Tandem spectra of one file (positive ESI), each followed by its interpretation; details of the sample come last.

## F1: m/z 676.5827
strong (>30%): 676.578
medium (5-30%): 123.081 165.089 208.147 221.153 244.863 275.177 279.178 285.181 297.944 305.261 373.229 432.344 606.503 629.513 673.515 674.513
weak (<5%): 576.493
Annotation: Best ion formula, uncertain: C40H79NNaO5+. Another ion of the same compound would help confirm this. Eluted at 650 s.

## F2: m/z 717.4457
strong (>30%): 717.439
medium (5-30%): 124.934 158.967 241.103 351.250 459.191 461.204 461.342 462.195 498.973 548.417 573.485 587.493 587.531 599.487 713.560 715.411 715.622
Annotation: Best ion formula, uncertain: C39H67NaO8P+. Eluted at 669 s.

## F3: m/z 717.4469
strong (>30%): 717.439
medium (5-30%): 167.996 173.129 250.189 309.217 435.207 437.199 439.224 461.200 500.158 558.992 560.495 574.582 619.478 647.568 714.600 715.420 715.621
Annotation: Best ion formula, uncertain: C39H67NaO8P+. Eluted at 673 s.

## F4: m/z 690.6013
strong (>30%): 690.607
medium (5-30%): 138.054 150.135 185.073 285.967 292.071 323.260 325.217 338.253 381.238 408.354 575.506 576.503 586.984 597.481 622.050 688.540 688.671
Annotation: Best ion formula, uncertain: C43H80NO5+. Eluted at 677 s.

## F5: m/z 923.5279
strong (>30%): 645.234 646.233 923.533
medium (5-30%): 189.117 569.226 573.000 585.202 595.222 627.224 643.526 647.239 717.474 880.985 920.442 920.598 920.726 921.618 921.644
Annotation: Best ion formula, uncertain: C55H72N4NaO7+. Eluted at 682 s.

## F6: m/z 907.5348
strong (>30%): 553.222 554.224 629.238
medium (5-30%): 555.228 630.241 631.256 907.526 [C55H72N4NaO6+ (precursor)]
weak (<5%): 164.015 216.126 261.220 556.241 597.225 598.215 [C36H33NNaO6+] 599.214 599.291 679.597 805.528 838.625
Annotation: C55H72N4NaO6+; most likely C55H72N4O6 as [M+Na]+. No structure assigned. Class: Tetrapyrroles and derivatives. Another ion of the same compound would help confirm this. Eluted at 686 s.

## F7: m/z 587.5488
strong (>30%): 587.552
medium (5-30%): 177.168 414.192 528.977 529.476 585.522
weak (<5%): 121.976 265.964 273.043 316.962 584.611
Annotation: The ion is C36H72N2NaO2+. Another ion of the same compound would help confirm this. Eluted at 686 s.

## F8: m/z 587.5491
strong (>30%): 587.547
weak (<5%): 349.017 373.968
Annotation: The ion is C36H72N2NaO2+. Another ion of the same compound would help confirm this. Eluted at 687 s.

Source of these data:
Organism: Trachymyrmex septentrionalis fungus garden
Acquired on: maXis
Study design: Fungus gardens of the ant Trachymyrmex septentrionalis were extracted and profiled by LC-MS/MS for metabolomics. Samples are numbered fungus garden extracts with no explicit treatment groups, alongside methanol blanks and standard mixes.
Method: C18 UHPLC, maXis Q-TOF ESI
Material: fungus garden
Extract: DCM:MeOH 2:1
Study: 20180213 NSF FGA metadata MassIVE
Tags: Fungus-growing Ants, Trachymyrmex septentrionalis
